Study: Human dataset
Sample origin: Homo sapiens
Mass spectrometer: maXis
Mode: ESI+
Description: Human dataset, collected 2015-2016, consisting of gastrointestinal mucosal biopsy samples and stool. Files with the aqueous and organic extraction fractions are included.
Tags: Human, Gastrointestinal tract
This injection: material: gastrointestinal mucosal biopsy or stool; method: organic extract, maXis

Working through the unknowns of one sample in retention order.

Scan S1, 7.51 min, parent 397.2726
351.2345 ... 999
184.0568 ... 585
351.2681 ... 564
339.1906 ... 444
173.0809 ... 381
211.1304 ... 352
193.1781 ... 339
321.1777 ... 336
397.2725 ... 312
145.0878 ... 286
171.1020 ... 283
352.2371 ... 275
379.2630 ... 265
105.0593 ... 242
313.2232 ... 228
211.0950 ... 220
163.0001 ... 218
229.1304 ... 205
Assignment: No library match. No formula scored well. Neutral losses: H2O to 379.2630, CH2O2 to 351.2681.

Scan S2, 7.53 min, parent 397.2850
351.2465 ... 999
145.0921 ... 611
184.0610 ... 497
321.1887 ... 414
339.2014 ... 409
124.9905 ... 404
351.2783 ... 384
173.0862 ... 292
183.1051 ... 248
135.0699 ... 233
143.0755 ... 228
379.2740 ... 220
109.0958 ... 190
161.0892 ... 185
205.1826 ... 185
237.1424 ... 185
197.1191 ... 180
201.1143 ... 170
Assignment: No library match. No formula scored well. Neutral losses: H2O to 379.2740, CH2O2 to 351.2783.

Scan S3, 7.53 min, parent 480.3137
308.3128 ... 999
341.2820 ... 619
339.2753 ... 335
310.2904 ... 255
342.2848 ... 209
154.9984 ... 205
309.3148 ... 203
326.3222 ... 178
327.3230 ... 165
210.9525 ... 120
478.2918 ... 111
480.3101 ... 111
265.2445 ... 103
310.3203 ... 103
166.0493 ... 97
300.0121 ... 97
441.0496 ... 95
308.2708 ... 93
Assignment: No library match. No formula scored well.

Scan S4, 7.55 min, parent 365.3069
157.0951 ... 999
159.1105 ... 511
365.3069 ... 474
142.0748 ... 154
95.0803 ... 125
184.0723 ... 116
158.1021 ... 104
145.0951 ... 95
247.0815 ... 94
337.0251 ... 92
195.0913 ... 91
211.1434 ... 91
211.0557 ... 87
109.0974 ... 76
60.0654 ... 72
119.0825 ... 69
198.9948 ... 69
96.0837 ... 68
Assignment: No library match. No formula scored well.

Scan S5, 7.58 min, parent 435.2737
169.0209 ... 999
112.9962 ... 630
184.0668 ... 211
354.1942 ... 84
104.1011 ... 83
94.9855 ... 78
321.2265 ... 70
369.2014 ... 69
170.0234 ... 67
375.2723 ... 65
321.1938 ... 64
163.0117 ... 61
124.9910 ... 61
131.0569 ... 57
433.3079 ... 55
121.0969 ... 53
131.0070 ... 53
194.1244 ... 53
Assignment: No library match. No formula scored well. Low-mass fragments fit 121.0969 C4H13N2O2+.

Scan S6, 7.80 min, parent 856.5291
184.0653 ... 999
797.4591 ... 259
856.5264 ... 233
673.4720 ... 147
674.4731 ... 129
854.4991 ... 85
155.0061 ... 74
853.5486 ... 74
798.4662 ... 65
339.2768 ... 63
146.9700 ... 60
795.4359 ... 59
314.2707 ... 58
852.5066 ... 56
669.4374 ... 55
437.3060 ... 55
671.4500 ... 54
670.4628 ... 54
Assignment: Ion formula probably C43H80NNaO12P+.

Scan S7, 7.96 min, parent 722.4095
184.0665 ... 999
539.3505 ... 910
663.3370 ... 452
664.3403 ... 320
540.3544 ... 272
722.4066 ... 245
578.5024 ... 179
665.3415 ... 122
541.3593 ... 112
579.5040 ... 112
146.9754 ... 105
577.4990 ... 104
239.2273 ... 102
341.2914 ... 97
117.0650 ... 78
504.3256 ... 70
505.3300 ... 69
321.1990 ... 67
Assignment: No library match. No formula scored well. Neutral losses: C3H9N to 663.3370. Low-mass fragments fit 117.0650 C4H9N2O2+.

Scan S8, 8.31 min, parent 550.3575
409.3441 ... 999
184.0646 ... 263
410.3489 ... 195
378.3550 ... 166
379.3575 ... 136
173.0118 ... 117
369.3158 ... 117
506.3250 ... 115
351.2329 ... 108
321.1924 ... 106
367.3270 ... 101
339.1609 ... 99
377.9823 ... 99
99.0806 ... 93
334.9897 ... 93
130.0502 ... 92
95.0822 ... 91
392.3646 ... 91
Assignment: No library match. No formula scored well. Low-mass fragments fit 130.0502 C5H8NO3+, 99.0806 C6H11O+.
